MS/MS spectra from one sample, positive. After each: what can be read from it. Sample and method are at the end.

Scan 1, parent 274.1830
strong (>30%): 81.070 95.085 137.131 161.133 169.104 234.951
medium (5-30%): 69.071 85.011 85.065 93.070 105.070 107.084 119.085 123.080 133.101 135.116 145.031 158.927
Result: Tentative composition C14H28NO2S+. A better scan would help confirm this. Confidence 0.75. It comes off at 4.7 min.
Fragment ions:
69.071 = C5H9+
81.070 = C6H9+
85.011 = C4H5S+
85.065 = C5H9O+
93.070 = C7H9+
95.085 = C7H11+
105.070 = C8H9+
107.084 = C8H11+
119.085 = C9H11+
123.080 = C8H11O+
133.101 = C10H13+
135.116 = C10H15+
137.131 = C10H17+
145.031 = C6H9O2S+
161.133 = C12H17+
169.104 = C10H17S+

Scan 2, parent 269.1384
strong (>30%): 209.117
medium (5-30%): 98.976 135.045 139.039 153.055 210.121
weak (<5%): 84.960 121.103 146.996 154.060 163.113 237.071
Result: Tentatively CCCCCc1oc(CCC(=O)O)c(C(=O)O)c1C (C14H20O5, [M+H]+). Confidence 0.61. It comes off at 4.7 min.
Fragment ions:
135.045 = C8H7O2+
139.039 = C7H7O3+
153.055 = C8H9O3+
209.117 = C12H17O3+
Ranked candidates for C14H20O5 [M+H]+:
CCCCCc1oc(CCC(=O)O)c(C(=O)O)c1C: 61%
not listed: 39%

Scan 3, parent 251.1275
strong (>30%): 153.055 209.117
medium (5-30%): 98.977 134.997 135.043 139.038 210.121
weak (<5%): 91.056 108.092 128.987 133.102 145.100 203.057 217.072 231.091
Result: Ion C14H19O4+, likely [M+H]+ of C14H18O4; structure open. Confidence 0.77. It comes off at 4.7 min.
Fragment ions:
135.043 = C8H7O2+
139.038 = C7H7O3+
153.055 = C8H9O3+
209.117 = C12H17O3+

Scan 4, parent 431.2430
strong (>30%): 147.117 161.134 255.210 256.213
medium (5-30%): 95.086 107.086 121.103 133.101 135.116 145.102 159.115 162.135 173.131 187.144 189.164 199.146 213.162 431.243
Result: Likely Androsterone glucuronide, CC12CCC3C(CCC4CC(OC5OC(C(=O)O)C(O)C(O)C5O)CCC43C)C1CCC2=O or a close isomer (C25H38O8, [M+H-2H2O]+). Class: Steroids and steroid derivatives. Confidence 0.81. It comes off at 4.8 min.
Fragment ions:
95.086 = C7H11+
107.086 = C8H11+
133.101 = C10H13+
135.116 = C10H15+
145.102 = C11H13+
147.117 = C11H15+
159.115 = C12H15+
161.134 = C12H17+
173.131 = C13H17+
189.164 = C14H21+
199.146 = C15H19+
213.162 = C16H21+
255.210 = C19H27+
431.243 = C25H35O6+ precursor
Ranked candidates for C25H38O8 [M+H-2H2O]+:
Androsterone glucuronide, CC12CCC3C(CCC4CC(OC5OC(C(=O)O)C(O)C(O)C5O)CCC43C)C1CCC2=O: 81%
5alpha-dihydrotestosterone 17-O-(beta-glucuronate), CC12CCC(=O)CC1CCC1C2CCC2(C)C(OC3OC(C(=O)O)C(O)C(O)C3O)CCC12: 6%
not listed: 13%

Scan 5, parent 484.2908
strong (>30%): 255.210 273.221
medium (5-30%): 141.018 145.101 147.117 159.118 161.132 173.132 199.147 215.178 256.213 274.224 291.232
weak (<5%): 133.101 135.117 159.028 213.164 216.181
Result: Likely Androsterone glucuronide, CC12CCC3C(CCC4CC(OC5OC(C(=O)O)C(O)C(O)C5O)CCC43C)C1CCC2=O or a close isomer (C25H38O8, [M+NH4]+). Confidence 0.75. It comes off at 4.8 min.
Fragment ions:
141.018 = C6H5O4+
145.101 = C11H13+
147.117 = C11H15+
159.118 = C12H15+
161.132 = C12H17+
173.132 = C13H17+
199.147 = C15H19+
215.178 = C16H23+
255.210 = C19H27+
273.221 = C19H29O+
291.232 = C19H31O2+
Ranked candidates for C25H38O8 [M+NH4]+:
Androsterone glucuronide, CC12CCC3C(CCC4CC(OC5OC(C(=O)O)C(O)C(O)C5O)CCC43C)C1CCC2=O: 75%
5alpha-dihydrotestosterone 17-O-(beta-glucuronate), CC12CCC(=O)CC1CCC1C2CCC2(C)C(OC3OC(C(=O)O)C(O)C(O)C3O)CCC12: 5%
not listed: 20%

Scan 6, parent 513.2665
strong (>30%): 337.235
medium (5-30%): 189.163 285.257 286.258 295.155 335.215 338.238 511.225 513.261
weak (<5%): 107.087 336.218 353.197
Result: Tentative composition C24H42NaO10+. Class: Fatty Acyls. Confidence 0.68. It comes off at 5.0 min.
Fragment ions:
295.155 = C16H23O5+
335.215 = C18H32NaO4+
337.235 = C18H34NaO4+
513.261 = C24H42NaO10+ precursor
Ranked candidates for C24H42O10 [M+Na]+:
9-Hydroxy-10-O-glucuronoside-12Z-octadecenoate, CCCCCC=CCC(OC1OC(C(=O)O)C(O)C(O)C1O)C(O)CCCCCCCC(=O)O: 12%
10-Hydroxy-octadec-12Z-enoate-9-glucuronide, CCCCCC=CCC(O)C(CCCCCCCC(=O)O)OC1OC(C(=O)O)C(O)C(O)C1O: 9%
12-O-Glucuronoside-13-hydroxyoctadec-9Z-enoate, CCCCCC(OC1OC(C(=O)O)C(O)C(O)C1O)C(O)CC=CCCCCCCCC(=O)O: 6%
12-Hydroxy-13-O-glucuronoside-octadec-9Z-enoate, CCCCCC(O)C(CC=CCCCCCCCC(=O)O)OC1OC(C(=O)O)C(O)C(O)C1O: 5%
not listed: 68%

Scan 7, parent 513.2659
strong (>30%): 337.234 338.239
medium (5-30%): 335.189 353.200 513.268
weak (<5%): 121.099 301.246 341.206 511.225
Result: Tentative composition C24H42NaO10+. A better scan would help confirm this. Confidence 0.73. It comes off at 5.1 min.
Fragment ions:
337.234 = C18H34NaO4+
513.268 = C24H42NaO10+ precursor
Ranked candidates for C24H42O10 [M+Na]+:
10-Hydroxy-octadec-12Z-enoate-9-glucuronide, CCCCCC=CCC(O)C(CCCCCCCC(=O)O)OC1OC(C(=O)O)C(O)C(O)C1O: 6%
9-Hydroxy-10-O-glucuronoside-12Z-octadecenoate, CCCCCC=CCC(OC1OC(C(=O)O)C(O)C(O)C1O)C(O)CCCCCCCC(=O)O: 4%
12-Hydroxy-13-O-glucuronoside-octadec-9Z-enoate, CCCCCC(O)C(CC=CCCCCCCCC(=O)O)OC1OC(C(=O)O)C(O)C(O)C1O: 4%
12-O-Glucuronoside-13-hydroxyoctadec-9Z-enoate, CCCCCC(OC1OC(C(=O)O)C(O)C(O)C1O)C(O)CC=CCCCCCCCC(=O)O: 4%
not listed: 82%

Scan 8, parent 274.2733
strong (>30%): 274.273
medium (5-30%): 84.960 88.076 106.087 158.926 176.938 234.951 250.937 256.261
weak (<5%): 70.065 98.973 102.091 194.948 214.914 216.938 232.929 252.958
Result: Composition C16H36NO2+; not identified further. It comes off at 5.3 min.

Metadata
Organism or sample type: Homo sapiens
Mass spectrometer: impact
Material: Urine
Method: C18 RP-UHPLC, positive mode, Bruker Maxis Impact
Clinical group: type 1 diabetes
Dataset: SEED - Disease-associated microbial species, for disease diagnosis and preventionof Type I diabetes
